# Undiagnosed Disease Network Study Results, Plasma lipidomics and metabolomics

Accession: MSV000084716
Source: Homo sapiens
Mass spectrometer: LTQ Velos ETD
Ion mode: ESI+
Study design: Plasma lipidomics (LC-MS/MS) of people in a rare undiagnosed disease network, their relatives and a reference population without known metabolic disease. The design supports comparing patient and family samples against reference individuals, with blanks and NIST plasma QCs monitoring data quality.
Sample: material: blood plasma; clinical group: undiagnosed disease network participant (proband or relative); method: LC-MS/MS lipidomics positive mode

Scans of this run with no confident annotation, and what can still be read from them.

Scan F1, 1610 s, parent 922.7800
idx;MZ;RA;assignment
1;575.498;41;
2;576.489;100;C40H64O2+•
3;577.461;63;C39H61O3+
4;623.493;5;
5;624.488;9;
6;625.505;15;C40H67NO4+•
7;648.477;14;
8;649.490;13;
9;904.956;17;
10;905.739;55;
Assignment: Ion formula probably C59H104NO6+.

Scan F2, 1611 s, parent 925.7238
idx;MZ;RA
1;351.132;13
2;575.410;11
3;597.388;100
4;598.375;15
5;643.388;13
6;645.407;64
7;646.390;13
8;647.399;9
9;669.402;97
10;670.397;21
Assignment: Composition C59H98NaO6+; not identified further. A better scan would help confirm this.

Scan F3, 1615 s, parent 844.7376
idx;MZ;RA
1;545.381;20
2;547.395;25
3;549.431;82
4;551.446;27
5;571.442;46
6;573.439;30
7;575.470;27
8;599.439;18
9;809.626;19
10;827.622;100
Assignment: Ion formula probably C53H98NO6+. Some main peaks are unassigned, so the spectrum may be mixed.

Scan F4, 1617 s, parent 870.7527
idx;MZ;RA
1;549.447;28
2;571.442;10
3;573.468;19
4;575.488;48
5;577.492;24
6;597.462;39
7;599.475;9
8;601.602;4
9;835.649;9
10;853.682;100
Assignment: Ion formula probably C55H100NO6+. Some main peaks are unassigned, so the spectrum may be mixed.

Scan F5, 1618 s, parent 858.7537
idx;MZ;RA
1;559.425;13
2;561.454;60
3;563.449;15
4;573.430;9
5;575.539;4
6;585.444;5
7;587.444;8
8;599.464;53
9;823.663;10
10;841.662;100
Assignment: Composition C54H100NO6+; not identified further. A better scan would help confirm this. Some main peaks are unassigned, so the spectrum may be mixed.

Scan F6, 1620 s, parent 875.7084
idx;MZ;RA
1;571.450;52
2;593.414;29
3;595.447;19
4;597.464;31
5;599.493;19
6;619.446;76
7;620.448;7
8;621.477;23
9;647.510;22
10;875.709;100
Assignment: Ion formula probably C55H96NaO6+. A better scan would help confirm this. Some main peaks are unassigned, so the spectrum may be mixed.

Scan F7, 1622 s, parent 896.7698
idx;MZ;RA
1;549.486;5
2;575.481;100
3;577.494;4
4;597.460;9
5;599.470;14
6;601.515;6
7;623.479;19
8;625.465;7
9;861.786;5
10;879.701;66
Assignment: Ion formula probably C57H102NO6+. Some main peaks are unassigned, so the spectrum may be mixed.

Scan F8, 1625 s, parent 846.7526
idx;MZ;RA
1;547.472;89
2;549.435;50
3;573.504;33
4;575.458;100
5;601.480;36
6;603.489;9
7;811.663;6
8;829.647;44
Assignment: Ion formula probably C53H100NO6+. A better scan would help confirm this.

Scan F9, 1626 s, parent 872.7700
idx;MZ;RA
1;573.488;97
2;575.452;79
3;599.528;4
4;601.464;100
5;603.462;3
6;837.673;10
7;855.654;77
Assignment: Ion formula probably C55H102NO6+. Some main peaks are unassigned, so the spectrum may be mixed.

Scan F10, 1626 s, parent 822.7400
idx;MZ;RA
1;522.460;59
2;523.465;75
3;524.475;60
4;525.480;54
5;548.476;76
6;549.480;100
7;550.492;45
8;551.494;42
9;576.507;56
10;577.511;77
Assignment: Unassigned.

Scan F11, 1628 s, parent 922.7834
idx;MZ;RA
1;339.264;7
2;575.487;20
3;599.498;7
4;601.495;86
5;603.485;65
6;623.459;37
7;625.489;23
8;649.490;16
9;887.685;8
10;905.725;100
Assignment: Ion formula probably C59H104NO6+. Some main peaks are unassigned, so the spectrum may be mixed.

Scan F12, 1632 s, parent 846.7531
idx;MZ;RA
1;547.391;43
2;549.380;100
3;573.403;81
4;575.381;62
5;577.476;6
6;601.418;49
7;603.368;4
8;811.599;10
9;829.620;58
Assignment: Composition C53H100NO6+; not identified further. A better scan would help confirm this. Some main peaks are unassigned, so the spectrum may be mixed.

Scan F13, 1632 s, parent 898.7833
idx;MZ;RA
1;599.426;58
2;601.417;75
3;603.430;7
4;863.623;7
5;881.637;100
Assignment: Ion formula probably C57H104NO6+. A better scan would help confirm this. Some main peaks are unassigned, so the spectrum may be mixed.

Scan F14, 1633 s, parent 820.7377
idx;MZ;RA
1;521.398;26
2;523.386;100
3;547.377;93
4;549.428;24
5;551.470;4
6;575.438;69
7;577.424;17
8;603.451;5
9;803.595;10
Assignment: Ion formula probably C51H98NO6+. Some main peaks are unassigned, so the spectrum may be mixed.

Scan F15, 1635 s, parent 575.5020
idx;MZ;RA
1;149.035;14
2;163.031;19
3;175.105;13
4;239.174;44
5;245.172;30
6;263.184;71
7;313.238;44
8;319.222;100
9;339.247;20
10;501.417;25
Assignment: Composition C37H67O4+; not identified further. A better scan would help confirm this. Some main peaks are unassigned, so the spectrum may be mixed.

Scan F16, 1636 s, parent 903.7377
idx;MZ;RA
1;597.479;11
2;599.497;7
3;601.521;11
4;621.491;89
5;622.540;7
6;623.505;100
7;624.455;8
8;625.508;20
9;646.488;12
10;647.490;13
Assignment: Composition C57H100NaO6+; not identified further. A better scan would help confirm this.

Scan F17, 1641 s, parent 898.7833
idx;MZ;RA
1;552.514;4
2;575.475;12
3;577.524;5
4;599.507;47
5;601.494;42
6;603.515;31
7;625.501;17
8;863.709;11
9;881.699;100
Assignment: Ion formula probably C57H104NO6+. Some main peaks are unassigned, so the spectrum may be mixed.

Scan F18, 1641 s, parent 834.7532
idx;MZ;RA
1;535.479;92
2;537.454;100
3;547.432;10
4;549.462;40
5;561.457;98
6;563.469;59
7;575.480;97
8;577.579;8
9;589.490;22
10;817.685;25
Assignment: Ion C52H100NO6+, likely [M+NH4]+ of C52H96O6; structure open. Some main peaks are unassigned, so the spectrum may be mixed.

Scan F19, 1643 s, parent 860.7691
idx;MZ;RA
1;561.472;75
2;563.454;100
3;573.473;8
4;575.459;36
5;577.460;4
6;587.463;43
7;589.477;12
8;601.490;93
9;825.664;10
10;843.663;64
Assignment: Ion formula probably C54H102NO6+.

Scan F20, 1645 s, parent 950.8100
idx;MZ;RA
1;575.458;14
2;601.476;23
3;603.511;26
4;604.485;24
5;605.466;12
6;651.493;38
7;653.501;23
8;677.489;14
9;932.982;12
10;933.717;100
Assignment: Ion formula probably C61H106NO6+. The selected precursor is its M+2 isotope peak.

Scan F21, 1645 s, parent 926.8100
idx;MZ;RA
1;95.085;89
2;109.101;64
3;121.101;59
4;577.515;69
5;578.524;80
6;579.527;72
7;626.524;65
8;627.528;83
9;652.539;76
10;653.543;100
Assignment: Ion formula probably C59H106NO6+. Class: Glycerolipids. The selected precursor is its M+2 isotope peak.

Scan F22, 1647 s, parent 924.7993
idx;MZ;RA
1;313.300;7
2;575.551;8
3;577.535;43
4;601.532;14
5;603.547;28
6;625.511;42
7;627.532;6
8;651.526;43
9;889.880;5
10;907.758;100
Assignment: Composition C59H106NO6+; not identified further. A better scan would help confirm this.

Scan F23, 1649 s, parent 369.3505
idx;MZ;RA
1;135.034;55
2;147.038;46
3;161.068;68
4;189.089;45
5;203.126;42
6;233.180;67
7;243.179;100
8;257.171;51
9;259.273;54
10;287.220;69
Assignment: Composition C27H45+; not identified further. A better scan would help confirm this. Some main peaks are unassigned, so the spectrum may be mixed.

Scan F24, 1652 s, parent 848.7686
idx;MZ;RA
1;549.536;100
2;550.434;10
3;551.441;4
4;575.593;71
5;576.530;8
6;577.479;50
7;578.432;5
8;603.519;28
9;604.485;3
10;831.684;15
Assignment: Ion formula probably C53H102NO6+.

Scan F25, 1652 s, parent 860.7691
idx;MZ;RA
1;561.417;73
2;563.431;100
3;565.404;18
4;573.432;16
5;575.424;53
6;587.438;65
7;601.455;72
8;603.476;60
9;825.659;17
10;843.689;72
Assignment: Ion formula probably C54H102NO6+.

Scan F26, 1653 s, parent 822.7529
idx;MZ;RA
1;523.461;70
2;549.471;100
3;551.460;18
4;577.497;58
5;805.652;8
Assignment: Ion formula probably C51H100NO6+. A better scan would help confirm this.

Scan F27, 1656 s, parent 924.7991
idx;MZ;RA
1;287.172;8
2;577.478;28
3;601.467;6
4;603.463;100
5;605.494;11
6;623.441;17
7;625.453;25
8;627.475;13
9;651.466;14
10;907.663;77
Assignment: Ion formula probably C59H106NO6+. A better scan would help confirm this. Some main peaks are unassigned, so the spectrum may be mixed.

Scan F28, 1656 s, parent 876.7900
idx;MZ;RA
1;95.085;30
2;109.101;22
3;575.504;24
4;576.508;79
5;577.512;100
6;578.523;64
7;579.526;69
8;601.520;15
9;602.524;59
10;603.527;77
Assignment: Ion formula probably C55H104NO6+. The selected precursor is its M+2 isotope peak.

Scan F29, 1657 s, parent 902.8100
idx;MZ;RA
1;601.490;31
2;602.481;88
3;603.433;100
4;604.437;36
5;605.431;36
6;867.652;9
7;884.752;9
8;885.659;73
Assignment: Ion formula probably C57H106NO6+. The selected precursor is its M+2 isotope peak.

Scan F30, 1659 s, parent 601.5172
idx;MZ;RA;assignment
1;95.085;51;C7H11+
2;97.101;16;C7H13+
3;109.101;34;C8H13+
4;121.101;28;C9H13+
5;123.117;21;C9H15+
6;135.117;26;C10H15+
7;149.133;16;C11H17+
8;263.237;21;C18H31O+
9;265.253;16;C18H33O+
10;601.520;100;precursor
Assignment: Ion C39H69O4+, likely [M+H-H2O]+ of C39H70O5; structure open.

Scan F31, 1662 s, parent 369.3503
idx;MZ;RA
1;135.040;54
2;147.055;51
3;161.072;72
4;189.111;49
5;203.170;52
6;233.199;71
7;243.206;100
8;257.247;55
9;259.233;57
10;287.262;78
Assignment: Composition C27H45+; not identified further. A better scan would help confirm this. Some main peaks are unassigned, so the spectrum may be mixed.

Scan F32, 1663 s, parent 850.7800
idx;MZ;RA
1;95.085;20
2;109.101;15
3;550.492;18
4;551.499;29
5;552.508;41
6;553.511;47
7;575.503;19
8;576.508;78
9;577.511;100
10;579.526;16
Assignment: Small ions: 109.101 C8H13+, 95.085 C7H11+.

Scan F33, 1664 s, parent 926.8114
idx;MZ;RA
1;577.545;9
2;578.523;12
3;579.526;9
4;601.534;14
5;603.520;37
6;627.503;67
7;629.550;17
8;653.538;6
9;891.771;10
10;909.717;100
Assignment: Composition C59H106NO6+; not identified further. The selected precursor is its M+2 isotope peak.

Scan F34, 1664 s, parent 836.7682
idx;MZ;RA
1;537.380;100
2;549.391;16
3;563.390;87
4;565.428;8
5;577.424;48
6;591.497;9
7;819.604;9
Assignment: Composition C52H102NO6+; not identified further. A better scan would help confirm this. Some main peaks are unassigned, so the spectrum may be mixed.
